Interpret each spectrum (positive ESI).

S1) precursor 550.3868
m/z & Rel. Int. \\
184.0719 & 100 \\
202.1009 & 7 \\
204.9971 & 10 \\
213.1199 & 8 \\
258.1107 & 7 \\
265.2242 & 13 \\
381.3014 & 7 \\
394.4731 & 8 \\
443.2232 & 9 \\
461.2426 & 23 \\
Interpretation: Likely formula C28H56NO7P ([M+H]+, ion C28H57NO7P+). Likely class: Glycerophospholipids. RT 6.7 min.
Peak assignments: 381.3014 C23H41O4+; 184.0719 C5H15NO4P+

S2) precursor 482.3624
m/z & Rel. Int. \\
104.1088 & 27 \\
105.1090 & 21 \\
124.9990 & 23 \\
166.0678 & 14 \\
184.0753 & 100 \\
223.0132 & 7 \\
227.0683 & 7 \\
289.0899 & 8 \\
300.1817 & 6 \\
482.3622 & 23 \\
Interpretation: Ion formula C24H53NO6P+; adduct and structure open. This scan alone may not settle the call. RT 6.1 min.

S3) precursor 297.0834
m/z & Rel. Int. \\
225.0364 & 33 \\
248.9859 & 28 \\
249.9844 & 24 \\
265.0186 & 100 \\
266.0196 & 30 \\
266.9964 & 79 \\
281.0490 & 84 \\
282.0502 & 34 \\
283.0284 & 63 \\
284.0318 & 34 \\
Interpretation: Likely siloxane background ion. RT 5.7 min.

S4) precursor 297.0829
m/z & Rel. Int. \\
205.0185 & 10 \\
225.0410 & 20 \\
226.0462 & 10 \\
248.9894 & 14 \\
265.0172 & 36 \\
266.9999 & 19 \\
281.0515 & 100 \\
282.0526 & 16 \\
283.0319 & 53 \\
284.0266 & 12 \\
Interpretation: Likely siloxane background ion. RT 7.2 min.

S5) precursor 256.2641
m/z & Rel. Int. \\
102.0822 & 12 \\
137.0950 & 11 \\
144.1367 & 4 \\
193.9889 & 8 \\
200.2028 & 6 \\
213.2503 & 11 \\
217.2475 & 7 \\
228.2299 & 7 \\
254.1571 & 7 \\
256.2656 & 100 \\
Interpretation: Tentative composition C16H34NO+. This scan alone may not settle the call. RT 7.2 min.

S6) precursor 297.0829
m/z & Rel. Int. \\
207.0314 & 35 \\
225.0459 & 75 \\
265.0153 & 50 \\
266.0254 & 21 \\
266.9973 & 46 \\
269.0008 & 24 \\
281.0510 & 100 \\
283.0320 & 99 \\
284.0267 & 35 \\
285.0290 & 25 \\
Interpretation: Likely siloxane background ion. This scan alone may not settle the call. RT 6.5 min.

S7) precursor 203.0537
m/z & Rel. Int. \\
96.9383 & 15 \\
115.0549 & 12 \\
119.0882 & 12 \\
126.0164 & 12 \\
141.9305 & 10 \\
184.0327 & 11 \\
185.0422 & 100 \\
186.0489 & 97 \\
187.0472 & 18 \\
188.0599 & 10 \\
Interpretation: [M+H]+ of C12H10OS, probably Diphenylsulfoxide, [O-][S+](c1ccccc1)c1ccccc1. RT 4.1 min.
Possible structures for C12H10OS [M+H]+ (probability): Diphenylsulfoxide, [O-][S+](c1ccccc1)c1ccccc1: 71%; other: 29%
Peak assignments: 185.0422 C12H9S+; 115.0549 C9H7+

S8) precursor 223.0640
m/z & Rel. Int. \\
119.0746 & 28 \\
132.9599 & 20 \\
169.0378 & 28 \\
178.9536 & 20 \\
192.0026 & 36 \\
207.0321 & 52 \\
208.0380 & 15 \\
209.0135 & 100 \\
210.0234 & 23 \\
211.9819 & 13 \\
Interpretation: Likely metal adduct ion. RT 7.2 min.

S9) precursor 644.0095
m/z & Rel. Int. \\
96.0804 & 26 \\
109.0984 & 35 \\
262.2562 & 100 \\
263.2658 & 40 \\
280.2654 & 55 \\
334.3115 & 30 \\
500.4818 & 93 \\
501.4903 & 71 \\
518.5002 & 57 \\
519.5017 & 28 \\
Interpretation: Formula: undetermined. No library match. RT 6.8 min.

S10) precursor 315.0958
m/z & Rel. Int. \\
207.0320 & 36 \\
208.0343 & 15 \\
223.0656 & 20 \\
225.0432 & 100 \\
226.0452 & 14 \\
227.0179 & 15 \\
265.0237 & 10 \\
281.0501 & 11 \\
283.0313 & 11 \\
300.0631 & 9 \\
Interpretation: Likely siloxane background ion. RT 5.7 min.

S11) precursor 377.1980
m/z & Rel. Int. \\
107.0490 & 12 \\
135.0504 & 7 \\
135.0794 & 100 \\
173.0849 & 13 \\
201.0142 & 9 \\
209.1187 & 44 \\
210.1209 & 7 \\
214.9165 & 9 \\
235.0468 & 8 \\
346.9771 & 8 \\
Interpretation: [M+H]+ of C21H28O6, probably Bisphenol A bis(2,3-dihydroxypropyl) ether, CC(C)(c1ccc(OCC(O)CO)cc1)c1ccc(OCC(O)CO)cc1. This scan alone may not settle the call. RT 4.0 min.
Possible structures for C21H28O6 [M+H]+ (probability): Bisphenol A bis(2,3-dihydroxypropyl) ether, CC(C)(c1ccc(OCC(O)CO)cc1)c1ccc(OCC(O)CO)cc1: 77%; other: 23%
Peak assignments: 209.1187 C12H17O3+ (*C(C)(C)c1ccc(OCC(O)CO)cc1); 135.0794 C9H11O+; 107.0490 C7H7O+

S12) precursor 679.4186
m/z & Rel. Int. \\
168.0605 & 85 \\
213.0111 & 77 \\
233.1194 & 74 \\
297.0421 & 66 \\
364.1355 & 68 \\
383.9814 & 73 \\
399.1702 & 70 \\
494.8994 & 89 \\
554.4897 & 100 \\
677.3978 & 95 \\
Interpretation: Tentative composition C39H60NaO8+. Another ion of the same compound would help confirm this. RT 7.5 min.

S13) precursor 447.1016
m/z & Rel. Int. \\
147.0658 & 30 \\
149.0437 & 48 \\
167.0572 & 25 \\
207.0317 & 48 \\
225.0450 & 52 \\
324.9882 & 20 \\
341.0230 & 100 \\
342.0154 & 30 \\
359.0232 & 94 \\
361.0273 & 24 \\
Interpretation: Likely siloxane background ion. This scan alone may not settle the call. RT 8.0 min.

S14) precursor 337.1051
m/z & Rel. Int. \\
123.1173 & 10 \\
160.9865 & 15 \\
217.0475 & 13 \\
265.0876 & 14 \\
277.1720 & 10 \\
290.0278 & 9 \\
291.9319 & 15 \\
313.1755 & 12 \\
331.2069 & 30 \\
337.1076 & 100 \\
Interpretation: Ion formula C18H18NaO5+; adduct and structure open. Another ion of the same compound would help confirm this. RT 5.6 min.

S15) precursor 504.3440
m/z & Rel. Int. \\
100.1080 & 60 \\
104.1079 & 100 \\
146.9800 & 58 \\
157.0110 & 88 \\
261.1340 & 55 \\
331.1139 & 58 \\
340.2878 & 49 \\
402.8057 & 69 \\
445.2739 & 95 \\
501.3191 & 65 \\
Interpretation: A weak lead: LPC 18:1, C26H52NO7P, [M+H-H2O]+. RT 6.2 min.

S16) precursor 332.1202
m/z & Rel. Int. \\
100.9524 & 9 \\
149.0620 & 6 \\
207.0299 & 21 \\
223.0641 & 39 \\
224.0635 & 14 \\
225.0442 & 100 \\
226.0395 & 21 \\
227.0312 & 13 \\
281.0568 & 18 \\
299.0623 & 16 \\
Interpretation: Likely siloxane background ion. RT 5.7 min.

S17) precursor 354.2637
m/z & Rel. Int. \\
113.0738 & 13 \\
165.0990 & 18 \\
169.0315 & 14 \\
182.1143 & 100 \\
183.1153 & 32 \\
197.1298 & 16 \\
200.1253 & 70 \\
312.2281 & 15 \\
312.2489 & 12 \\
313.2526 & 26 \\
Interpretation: Tentative composition C20H36NO4+. Some main peaks are unassigned, so the spectrum may be mixed. RT 6.1 min.

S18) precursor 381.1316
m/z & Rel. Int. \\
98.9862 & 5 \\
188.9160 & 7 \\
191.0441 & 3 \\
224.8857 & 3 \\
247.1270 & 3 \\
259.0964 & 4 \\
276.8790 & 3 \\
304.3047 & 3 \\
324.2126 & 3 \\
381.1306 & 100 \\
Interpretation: Ion formula C20H22NaO6+; adduct and structure open. Another ion of the same compound would help confirm this. RT 5.6 min.

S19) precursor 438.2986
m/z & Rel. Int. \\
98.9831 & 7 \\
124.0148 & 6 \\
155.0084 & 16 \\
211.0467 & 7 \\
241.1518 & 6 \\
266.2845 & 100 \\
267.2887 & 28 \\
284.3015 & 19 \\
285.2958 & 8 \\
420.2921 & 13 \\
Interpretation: A weak lead: LPE O-16:1, C21H44NO6P, [M+H]+. This scan alone may not settle the call. RT 6.1 min.
Peak assignments: 266.2845 C18H36N+; 124.0148 C2H7NO3P+; 98.9831 H4O4P+

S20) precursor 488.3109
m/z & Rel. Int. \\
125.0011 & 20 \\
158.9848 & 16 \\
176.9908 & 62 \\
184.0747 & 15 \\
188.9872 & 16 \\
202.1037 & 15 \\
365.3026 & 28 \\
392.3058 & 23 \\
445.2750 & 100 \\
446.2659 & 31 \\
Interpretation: Tentative composition C23H48NNaO6P+. RT 6.7 min.

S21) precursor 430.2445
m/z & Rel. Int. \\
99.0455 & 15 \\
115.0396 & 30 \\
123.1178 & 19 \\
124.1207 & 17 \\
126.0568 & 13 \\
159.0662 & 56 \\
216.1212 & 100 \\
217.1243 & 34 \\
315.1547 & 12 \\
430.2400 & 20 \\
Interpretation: Ion formula C21H36NO8+; adduct and structure open. RT 3.3 min.
Peak assignments: 430.2400 C21H36NO8+ (precursor); 159.0662 C7H11O4+; 123.1178 C9H15+; 115.0396 C5H7O3+; 99.0455 C5H7O2+

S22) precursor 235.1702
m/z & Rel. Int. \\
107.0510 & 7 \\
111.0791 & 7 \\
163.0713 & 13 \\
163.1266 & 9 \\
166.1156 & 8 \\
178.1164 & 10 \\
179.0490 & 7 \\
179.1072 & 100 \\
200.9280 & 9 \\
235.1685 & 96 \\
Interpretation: [M+H]+ of C15H22O2; best candidate, uncertain: 3,5-Ditert-butyl-4-hydroxybenzaldehyde, CC(C)(C)c1cc(C=O)cc(C(C)(C)C)c1O. This scan alone may not settle the call. RT 6.1 min.
Possible structures for C15H22O2 [M+H]+ (probability): 3,5-Ditert-butyl-4-hydroxybenzaldehyde, CC(C)(C)c1cc(C=O)cc(C(C)(C)C)c1O: 68%; 3,5-Di-tert-butylsalicylaldehyde, CC(C)(C)c1cc(C=O)c(O)c(C(C)(C)C)c1: 17%; other: 15%
Peak assignments: 235.1685 C15H23O2+ (precursor); 179.1072 C11H15O2+

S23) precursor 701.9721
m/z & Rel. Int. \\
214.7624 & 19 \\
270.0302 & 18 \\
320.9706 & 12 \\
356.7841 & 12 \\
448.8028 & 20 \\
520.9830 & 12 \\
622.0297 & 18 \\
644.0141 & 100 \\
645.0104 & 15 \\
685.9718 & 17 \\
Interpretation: Tentative formulas, best first: C20H23BrFKNO18+ (score 1.00, explains 48%). If right, neutral C20H23BrFNO18, [M+K]+. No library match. RT 2.1 min.

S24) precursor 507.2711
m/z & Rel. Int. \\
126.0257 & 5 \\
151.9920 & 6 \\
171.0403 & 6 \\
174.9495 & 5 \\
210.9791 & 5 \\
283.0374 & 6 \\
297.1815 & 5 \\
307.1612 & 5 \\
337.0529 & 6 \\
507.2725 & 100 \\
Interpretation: Ion formula C29H40NaO6+; adduct and structure open. Another ion of the same compound would help confirm this. RT 7.1 min.

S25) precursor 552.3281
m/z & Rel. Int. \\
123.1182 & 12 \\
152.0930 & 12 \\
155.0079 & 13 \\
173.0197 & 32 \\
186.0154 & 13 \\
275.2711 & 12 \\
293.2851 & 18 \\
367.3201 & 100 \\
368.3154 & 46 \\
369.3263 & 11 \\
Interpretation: A weak lead: LPS 20:1, C26H50NO9P, [M+H]+. RT 6.6 min.
Peak assignments: 368.3154 C22H42NO3+; 367.3201 C23H43O3+; 293.2851 C20H37O+; 186.0154 C3H9NO6P+; 173.0197 C3H10O6P+; 152.0930 C5H14NO4+; 123.1182 C9H15+

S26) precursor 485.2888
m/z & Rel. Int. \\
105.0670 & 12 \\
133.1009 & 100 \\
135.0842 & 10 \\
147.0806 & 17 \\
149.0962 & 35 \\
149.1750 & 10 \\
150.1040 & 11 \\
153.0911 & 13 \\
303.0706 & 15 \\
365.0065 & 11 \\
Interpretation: [M+H]+ of C29H40O6, probably CCCc1ccc(C2OC(C(O)CO)C3OC(c4ccc(CCC)cc4)OC(CCC)C3O2)cc1. RT 7.0 min.
Possible structures for C29H40O6 [M+H]+ (probability): CCCc1ccc(C2OC(C(O)CO)C3OC(c4ccc(CCC)cc4)OC(CCC)C3O2)cc1: 81%; other: 19%
Peak assignments: 153.0911 C9H13O2+; 149.0962 C10H13O+; 147.0806 C10H11O+; 133.1009 C10H13+

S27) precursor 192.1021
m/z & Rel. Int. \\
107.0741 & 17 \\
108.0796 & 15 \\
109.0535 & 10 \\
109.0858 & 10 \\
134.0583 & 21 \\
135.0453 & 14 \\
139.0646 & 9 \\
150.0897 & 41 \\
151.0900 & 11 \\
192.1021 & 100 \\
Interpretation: Ion formula C11H14NO2+; adduct and structure open. This scan alone may not settle the call. RT 2.4 min.

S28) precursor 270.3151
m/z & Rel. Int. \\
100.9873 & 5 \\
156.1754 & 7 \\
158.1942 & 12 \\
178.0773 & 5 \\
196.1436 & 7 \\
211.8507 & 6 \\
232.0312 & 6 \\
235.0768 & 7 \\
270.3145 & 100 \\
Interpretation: Tentative composition C18H40N+. RT 5.8 min.

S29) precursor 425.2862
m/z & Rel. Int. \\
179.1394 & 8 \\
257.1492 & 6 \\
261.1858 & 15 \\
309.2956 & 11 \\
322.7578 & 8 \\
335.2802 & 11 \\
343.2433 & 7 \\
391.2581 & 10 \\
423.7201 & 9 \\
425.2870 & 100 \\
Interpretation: Tentative composition C22H42NaO6+. Another ion of the same compound would help confirm this. RT 7.5 min.

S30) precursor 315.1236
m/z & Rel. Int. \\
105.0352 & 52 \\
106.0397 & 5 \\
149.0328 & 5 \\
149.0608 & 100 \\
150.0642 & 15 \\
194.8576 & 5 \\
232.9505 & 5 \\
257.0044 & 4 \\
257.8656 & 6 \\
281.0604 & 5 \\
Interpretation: [M+H]+ of C18H18O5, probably Diethylene glycol dibenzoate, O=C(OCCOCCOC(=O)c1ccccc1)c1ccccc1. This scan alone may not settle the call. RT 5.6 min.
Possible structures for C18H18O5 [M+H]+ (probability): Diethylene glycol dibenzoate, O=C(OCCOCCOC(=O)c1ccccc1)c1ccccc1: 87%; other: 13%
Peak assignments: 149.0608 C9H9O2+ (*CCOC(=O)c1ccccc1)

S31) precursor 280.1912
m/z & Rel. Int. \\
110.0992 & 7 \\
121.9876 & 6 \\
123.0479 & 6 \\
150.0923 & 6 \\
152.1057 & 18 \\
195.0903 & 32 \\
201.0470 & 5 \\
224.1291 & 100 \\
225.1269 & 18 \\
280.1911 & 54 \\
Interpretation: Ion formula C16H26NO3+; adduct and structure open. This scan alone may not settle the call. RT 6.0 min.
Peak assignments: 280.1911 C16H26NO3+ (precursor); 224.1291 C12H18NO3+; 150.0923 C9H12NO+

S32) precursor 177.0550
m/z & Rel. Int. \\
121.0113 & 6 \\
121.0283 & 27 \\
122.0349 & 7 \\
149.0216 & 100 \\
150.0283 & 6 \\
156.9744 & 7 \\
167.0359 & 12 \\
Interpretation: Ion formula C10H9O3+; adduct and structure open. This scan alone may not settle the call. Some main peaks are unassigned, so the spectrum may be mixed. RT 4.9 min.

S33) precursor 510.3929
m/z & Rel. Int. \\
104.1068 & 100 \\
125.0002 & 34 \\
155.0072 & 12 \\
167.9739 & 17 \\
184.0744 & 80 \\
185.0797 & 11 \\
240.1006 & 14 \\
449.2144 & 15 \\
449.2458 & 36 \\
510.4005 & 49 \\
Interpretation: Likely formula C26H56NO6P ([M+H]+, ion C26H57NO6P+). Likely class: Glycerophospholipids. RT 6.7 min.
Peak assignments: 125.0002 C2H6O4P+; 104.1068 C5H14NO+

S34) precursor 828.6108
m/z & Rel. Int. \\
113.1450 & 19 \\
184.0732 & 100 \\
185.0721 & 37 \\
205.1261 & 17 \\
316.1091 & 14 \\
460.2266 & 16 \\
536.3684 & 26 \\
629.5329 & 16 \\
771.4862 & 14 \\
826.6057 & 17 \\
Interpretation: A weak lead: PC 38:3;O, C46H86NO9P, [M+H]+. RT 7.6 min.
Peak assignments: 536.3684 C27H55NO7P+; 316.1091 C17H19NO3P+; 184.0732 C5H15NO4P+

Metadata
Sample origin: Oculina patagonica
Acquired on: maXis
Treatment: vibrio coculture in membrane
Setting: 28 °C
Method: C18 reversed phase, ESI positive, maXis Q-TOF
Material: coral tissue
Data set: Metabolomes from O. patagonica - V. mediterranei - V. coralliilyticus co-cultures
Tags: Coral, vibrio, Coral bleaching
Repository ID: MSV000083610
